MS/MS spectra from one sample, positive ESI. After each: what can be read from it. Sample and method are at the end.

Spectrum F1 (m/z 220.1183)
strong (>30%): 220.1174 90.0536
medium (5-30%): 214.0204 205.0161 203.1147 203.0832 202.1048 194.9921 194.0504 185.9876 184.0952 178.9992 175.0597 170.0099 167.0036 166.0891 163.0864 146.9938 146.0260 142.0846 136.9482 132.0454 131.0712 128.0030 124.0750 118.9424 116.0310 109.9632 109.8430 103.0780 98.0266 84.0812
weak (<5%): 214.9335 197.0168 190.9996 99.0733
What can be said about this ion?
The ion is C9H18NO5+. tR 1.3 min.

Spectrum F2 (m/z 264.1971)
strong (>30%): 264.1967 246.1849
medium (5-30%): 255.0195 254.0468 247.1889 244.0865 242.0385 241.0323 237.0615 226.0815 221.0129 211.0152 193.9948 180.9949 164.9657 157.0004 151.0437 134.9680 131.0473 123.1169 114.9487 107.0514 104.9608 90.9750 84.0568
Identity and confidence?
Tentative composition C16H26NO2+. Some main peaks are unassigned, so the spectrum may be mixed. tR 2.1 min.

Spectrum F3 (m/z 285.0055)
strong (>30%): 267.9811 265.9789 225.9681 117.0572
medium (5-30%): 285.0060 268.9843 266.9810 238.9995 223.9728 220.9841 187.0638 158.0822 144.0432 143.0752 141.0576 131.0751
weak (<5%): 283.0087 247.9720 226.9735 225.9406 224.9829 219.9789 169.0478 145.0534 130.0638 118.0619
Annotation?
Tentative composition C11H12BrN2O2+. What was isolated is the M+2 isotope of that ion. tR 2.2 min.

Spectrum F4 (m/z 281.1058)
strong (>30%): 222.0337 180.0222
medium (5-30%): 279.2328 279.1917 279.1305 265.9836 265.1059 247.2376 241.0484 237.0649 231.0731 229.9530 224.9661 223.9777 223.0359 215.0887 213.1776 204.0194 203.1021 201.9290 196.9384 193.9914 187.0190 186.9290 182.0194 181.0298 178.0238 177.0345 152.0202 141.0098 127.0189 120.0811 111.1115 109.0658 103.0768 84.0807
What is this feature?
Tentative composition C14H18ClN2O2+. tR 2.3 min.
Peak assignments: 222.0337 C11H9ClNO2+; 180.0222 C9H7ClNO+; 141.0098 C7H6ClO+; 120.0811 C8H10N+; 109.0658 C7H9O+; 84.0807 C5H10N+

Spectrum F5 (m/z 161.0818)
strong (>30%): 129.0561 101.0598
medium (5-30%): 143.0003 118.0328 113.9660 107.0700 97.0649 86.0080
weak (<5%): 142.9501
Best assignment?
Likely formula C7H12O4 ([M+H]+, ion C7H13O4+). tR 2.4 min.
Peak assignments: 129.0561 C6H9O3+; 107.0700 C4H11O3+; 101.0598 C5H9O2+; 97.0649 C6H9O+

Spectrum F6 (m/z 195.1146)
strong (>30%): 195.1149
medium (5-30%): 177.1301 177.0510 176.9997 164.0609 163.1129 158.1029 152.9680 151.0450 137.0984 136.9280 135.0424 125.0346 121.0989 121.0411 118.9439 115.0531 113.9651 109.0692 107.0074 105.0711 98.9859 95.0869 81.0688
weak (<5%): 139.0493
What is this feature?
Tentative composition C8H20O3P+. The call may need more than this one scan. tR 4.0 min.

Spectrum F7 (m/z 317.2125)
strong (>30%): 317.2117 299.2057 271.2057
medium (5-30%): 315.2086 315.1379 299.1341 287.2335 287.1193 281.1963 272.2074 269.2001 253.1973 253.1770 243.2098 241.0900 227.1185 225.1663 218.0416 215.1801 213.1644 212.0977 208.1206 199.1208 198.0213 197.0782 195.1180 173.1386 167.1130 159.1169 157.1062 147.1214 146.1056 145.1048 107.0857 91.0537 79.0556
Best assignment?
The ion is C20H29O3+. tR 4.1 min.

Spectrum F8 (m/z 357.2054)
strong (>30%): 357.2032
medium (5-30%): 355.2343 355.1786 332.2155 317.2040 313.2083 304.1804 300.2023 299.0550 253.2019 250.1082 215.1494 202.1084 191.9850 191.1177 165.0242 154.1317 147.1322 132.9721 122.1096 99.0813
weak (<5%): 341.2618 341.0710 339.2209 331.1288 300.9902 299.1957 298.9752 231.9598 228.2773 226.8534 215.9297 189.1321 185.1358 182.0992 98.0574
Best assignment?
By mass alone: 99.0813 C6H11O+. tR 4.2 min.

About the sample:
Organism: Homo sapiens
MS platform: maXis 4G
Preparation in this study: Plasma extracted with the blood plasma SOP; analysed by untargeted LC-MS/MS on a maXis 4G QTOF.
Material: blood plasma
Clinical group: healthy
Project: Nobel twin study blood plasma
